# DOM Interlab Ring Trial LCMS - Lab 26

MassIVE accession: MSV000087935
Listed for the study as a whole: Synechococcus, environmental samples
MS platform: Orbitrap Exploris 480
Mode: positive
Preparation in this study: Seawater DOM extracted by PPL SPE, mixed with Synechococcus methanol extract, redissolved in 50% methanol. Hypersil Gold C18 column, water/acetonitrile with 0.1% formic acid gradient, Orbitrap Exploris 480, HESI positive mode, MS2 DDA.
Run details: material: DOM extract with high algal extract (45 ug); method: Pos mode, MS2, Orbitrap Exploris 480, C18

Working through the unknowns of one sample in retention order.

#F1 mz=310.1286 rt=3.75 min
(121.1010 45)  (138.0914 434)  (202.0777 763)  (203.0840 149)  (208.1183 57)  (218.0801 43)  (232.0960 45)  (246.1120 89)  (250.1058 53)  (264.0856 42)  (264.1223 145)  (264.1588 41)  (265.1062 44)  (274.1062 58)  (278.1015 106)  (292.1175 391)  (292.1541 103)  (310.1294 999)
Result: C15H20NO6+; most likely C15H19NO6 as [M+H]+. No structure assigned.
Peak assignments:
  m/z 138.0914 C8H12NO+
  m/z 232.0960 C13H14NO3+ loss of C2H6O3
  m/z 246.1120 C14H16NO3+ loss of CH2O2 + H2O
  m/z 264.0856 C13H14NO5+ loss of C2H6O
  m/z 264.1223 C14H18NO4+ loss of CH2O2
  m/z 265.1062 C14H17O5+ loss of CH3NO
  m/z 278.1015 C14H16NO5+ loss of CH4O
  m/z 292.1175 C15H18NO5+ loss of H2O
  m/z 310.1294 C15H20NO6+ precursor

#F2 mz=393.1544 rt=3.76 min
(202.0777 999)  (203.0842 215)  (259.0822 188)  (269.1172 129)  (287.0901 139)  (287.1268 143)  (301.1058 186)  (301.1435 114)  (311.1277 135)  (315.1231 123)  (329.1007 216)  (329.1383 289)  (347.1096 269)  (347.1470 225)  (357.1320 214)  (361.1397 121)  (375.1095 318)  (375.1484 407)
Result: Precursor loses CH2O2 + H2O to 329.1383. No formula scored well. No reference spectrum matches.

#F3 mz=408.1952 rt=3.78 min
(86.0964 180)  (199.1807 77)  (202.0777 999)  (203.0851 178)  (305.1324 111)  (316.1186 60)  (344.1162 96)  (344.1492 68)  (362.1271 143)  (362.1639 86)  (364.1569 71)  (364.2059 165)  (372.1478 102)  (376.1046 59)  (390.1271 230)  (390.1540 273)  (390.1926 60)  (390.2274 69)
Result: Precursor loses CO2 to 364.2059. Fragments with one fitting formula: 86.0964 C5H12N+. Often a marker: 86.0964 (leucine or isoleucine immonium); isomers are possible. Tentative formulas, best first: C20H30N3O4S+ (score 0.19, explains 47%); C28H26NO2+ (score 0.10, explains 39%). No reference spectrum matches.

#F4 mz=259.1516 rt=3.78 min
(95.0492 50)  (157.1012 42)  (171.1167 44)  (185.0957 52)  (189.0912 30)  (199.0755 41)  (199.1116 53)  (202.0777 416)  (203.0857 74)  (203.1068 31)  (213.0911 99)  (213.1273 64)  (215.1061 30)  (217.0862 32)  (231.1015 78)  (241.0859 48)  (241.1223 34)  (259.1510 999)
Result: The ion is C11H24NaO5+. Another ion of the same compound would help confirm this.

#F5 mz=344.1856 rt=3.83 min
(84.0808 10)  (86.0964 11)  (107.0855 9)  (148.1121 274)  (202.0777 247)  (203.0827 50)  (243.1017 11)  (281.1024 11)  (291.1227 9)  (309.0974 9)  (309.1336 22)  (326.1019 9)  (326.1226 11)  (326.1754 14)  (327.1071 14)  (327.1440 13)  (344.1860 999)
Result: Ion formula probably C20H26NO4+.

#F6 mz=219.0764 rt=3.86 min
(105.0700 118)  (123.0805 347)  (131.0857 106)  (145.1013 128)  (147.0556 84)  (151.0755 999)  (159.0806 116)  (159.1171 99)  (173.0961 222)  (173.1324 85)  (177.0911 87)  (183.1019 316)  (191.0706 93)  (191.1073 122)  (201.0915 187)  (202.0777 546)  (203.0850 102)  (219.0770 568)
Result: Ion formula probably C11H11N2O3+.

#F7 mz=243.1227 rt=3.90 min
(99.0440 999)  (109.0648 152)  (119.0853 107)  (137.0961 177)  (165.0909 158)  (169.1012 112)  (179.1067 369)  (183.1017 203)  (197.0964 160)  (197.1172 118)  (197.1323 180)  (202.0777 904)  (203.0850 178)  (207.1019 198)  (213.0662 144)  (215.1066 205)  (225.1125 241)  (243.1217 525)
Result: Ion formula probably C12H19O5+. This spectrum alone may not be enough to confirm it.
Peak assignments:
  m/z 99.0440 C5H7O2+
  m/z 109.0648 C7H9O+
  m/z 119.0853 C9H11+
  m/z 137.0961 C9H13O+
  m/z 165.0909 C10H13O2+ loss of C2H6O3
  m/z 179.1067 C11H15O2+ loss of CH2O2 + H2O
  m/z 183.1017 C10H15O3+ loss of C2H4O2
  m/z 197.1172 C11H17O3+ loss of CH2O2
  m/z 207.1019 C12H15O3+ loss of 2 H2O
  m/z 225.1125 C12H17O4+ loss of H2O
  m/z 243.1217 C12H19O5+ precursor

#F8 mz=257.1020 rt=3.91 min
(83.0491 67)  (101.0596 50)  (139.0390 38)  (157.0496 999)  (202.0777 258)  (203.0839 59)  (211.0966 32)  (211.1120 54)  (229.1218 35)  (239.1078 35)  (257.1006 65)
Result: C12H17O6+; most likely C12H16O6 as [M+H]+. No structure assigned.
Ranked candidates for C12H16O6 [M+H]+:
  CC(=O)OC1CC2C(=O)OC1C1OC(C)(C)OC21: 0.21
  CC(=O)OC12CC(OC1=O)C1OC(C)(C)OC1C2: 0.07
  CC(=O)OC1CC2OC(=O)C1C1OC(C)(C)OC21: 0.04
  none of these: 0.68
Peak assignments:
  m/z 83.0491 C5H7O+
  m/z 101.0596 C5H9O2+
  m/z 157.0496 C7H9O4+
  m/z 257.1006 C12H17O6+ precursor

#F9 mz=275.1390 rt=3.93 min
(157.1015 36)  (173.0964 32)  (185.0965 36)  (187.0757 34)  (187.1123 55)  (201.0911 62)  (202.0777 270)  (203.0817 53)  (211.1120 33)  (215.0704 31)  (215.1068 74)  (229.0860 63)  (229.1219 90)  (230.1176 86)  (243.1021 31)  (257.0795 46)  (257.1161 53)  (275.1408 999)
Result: Precursor loses CH3NO to 230.1176. Fragments with one fitting formula: 157.1015 C12H13+. No formula scored well. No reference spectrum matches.

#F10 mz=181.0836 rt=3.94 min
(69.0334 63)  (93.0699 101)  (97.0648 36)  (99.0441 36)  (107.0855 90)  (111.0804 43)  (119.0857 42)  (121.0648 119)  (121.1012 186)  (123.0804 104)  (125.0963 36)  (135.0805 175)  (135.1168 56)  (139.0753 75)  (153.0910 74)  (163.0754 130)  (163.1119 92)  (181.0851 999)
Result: Fragments with one fitting formula: 139.0753 C8H11O2+, 125.0963 C8H13O+, 111.0804 C7H11O+, 99.0441 C5H7O2+, 97.0648 C6H9O+, 69.0334 C4H5O+. No formula scored well. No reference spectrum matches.

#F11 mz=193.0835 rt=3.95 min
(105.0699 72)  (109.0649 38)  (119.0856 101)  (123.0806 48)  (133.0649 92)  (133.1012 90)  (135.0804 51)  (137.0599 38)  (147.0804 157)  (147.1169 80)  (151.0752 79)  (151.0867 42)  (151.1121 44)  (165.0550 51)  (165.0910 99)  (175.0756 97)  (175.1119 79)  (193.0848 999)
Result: C9H14NaO3+; most likely C9H14O3 as [M+Na]+. No structure assigned.

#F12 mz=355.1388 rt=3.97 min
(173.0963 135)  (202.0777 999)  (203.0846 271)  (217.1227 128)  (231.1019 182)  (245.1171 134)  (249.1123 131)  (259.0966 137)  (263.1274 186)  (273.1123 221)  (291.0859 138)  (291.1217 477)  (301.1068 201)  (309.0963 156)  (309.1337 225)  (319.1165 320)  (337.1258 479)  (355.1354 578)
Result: Precursor loses 2 H2O to 319.1165, CH2O2 to 309.1337, 3 H2O to 301.1068, CH2O2 + H2O to 291.1217. No formula scored well. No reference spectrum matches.

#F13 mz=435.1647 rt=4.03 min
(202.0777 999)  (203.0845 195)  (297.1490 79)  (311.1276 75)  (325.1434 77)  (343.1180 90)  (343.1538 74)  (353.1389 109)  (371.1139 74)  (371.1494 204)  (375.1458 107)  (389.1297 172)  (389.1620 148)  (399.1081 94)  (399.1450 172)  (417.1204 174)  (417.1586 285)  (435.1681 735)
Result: Precursor loses CH2O2 + H2O to 371.1494. No formula scored well. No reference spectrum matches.

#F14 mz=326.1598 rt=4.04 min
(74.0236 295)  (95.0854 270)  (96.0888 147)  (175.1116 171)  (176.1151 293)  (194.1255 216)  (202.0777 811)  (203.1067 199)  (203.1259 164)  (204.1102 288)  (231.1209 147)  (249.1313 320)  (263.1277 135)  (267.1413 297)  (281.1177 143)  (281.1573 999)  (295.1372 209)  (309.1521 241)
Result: Ion formula probably C16H24NO6+. Some main peaks are unassigned, so the spectrum may be mixed.

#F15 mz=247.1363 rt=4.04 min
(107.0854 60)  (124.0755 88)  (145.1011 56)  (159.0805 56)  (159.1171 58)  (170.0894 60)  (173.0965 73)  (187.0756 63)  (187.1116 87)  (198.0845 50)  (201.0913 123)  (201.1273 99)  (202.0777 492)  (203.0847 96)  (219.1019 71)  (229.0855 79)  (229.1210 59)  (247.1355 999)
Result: No formula scored well. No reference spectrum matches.

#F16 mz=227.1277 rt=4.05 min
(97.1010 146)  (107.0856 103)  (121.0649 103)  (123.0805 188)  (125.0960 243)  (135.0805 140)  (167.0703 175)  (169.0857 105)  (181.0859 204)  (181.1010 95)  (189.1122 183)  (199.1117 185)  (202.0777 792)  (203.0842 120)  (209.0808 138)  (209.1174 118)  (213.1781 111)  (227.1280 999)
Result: The ion is C12H19O4+.
Peak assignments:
  m/z 97.1010 C7H13+
  m/z 107.0856 C8H11+
  m/z 121.0649 C8H9O+
  m/z 125.0960 C8H13O+
  m/z 135.0805 C9H11O+ loss of C3H8O3
  m/z 167.0703 C9H11O3+ loss of C3H8O
  m/z 169.0857 C9H13O3+ loss of C3H6O
  m/z 181.0859 C10H13O3+ loss of C2H6O
  m/z 189.1122 C9H17O4+ loss of C3H2
  m/z 209.1174 C12H17O3+ loss of H2O
  m/z 227.1280 C12H19O4+ precursor

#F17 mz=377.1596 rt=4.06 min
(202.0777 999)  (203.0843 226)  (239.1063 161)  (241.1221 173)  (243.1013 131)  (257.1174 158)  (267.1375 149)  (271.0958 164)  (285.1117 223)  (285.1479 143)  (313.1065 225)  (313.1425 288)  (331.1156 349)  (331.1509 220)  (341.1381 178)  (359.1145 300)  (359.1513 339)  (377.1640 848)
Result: Precursor loses 2 H2O to 341.1381, CH2O2 + H2O to 313.1425. No formula scored well. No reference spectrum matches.

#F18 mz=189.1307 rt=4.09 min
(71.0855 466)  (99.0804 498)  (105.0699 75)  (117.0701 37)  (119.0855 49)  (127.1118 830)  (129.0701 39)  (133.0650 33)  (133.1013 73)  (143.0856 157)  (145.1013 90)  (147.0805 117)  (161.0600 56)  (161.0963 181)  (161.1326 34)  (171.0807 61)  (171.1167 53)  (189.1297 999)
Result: Ion formula probably C10H21OS+. This spectrum alone may not be enough to confirm it.
Ranked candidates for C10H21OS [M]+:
  CCCCCC(=O)CC[S+](C)C (in silico): 0.16
  none of these: 0.84
Peak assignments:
  m/z 71.0855 C5H11+
  m/z 99.0804 C6H11O+ loss of C4H10S
  m/z 127.1118 C8H15O+ loss of C2H6S
  m/z 189.1297 C10H21OS+ precursor

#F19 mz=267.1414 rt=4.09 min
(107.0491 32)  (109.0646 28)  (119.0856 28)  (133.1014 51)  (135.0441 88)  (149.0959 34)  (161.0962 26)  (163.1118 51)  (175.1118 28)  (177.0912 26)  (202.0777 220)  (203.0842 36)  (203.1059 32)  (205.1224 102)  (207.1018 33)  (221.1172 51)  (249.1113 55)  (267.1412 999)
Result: Fragments with one fitting formula: 163.1118 C11H15O+, 149.0959 C10H13O+, 133.1014 C10H13+, 119.0856 C9H11+, 109.0646 C7H9O+, 107.0491 C7H7O+. No formula scored well. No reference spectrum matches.

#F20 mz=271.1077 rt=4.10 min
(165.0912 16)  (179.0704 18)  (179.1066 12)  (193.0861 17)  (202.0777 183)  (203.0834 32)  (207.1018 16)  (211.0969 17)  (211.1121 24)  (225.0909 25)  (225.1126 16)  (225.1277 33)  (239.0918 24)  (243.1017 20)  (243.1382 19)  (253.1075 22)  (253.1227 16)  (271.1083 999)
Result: Fragments with one fitting formula: 165.0912 C10H13O2+. No formula scored well. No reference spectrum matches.

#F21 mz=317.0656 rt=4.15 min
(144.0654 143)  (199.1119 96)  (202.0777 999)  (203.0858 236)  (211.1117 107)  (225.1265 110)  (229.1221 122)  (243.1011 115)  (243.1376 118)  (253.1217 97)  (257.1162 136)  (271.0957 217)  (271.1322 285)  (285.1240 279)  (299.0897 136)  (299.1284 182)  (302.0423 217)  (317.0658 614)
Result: Fragments with one fitting formula: 144.0654 C6H10NO3+. Tentative formulas, best first: C17H17O2S2+ (score 0.15, explains 43%). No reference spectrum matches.

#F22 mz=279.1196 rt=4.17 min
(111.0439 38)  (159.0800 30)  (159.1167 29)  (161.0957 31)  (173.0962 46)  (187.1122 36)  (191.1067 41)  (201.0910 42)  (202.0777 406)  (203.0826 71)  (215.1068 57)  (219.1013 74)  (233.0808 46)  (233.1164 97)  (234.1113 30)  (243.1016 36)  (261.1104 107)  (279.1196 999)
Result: The ion is C13H20NaO5+. Another ion of the same compound would help confirm this.

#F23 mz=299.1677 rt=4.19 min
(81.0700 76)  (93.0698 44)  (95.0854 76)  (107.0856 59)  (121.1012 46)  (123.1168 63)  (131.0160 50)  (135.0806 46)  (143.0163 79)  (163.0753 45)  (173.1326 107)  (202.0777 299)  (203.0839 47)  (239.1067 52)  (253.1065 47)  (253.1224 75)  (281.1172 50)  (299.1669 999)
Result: Fragments with one fitting formula: 135.0806 C9H11O+, 123.1168 C9H15+, 107.0856 C8H11+, 95.0854 C7H11+, 93.0698 C7H9+, 81.0700 C6H9+. No formula scored well. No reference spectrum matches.

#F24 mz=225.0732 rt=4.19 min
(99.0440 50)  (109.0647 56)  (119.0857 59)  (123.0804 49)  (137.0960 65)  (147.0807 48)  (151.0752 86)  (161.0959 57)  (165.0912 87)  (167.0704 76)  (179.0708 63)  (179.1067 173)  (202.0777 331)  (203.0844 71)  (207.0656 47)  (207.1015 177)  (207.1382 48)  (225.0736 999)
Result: Ion formula probably C9H14NaO5+.

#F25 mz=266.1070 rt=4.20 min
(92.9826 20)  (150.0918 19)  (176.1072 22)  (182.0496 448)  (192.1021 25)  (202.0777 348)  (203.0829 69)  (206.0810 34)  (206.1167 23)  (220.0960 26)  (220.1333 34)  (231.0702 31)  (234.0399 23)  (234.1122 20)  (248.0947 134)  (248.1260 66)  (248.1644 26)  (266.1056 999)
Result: Ion formula probably C11H16N5OS+. This spectrum alone may not be enough to confirm it.
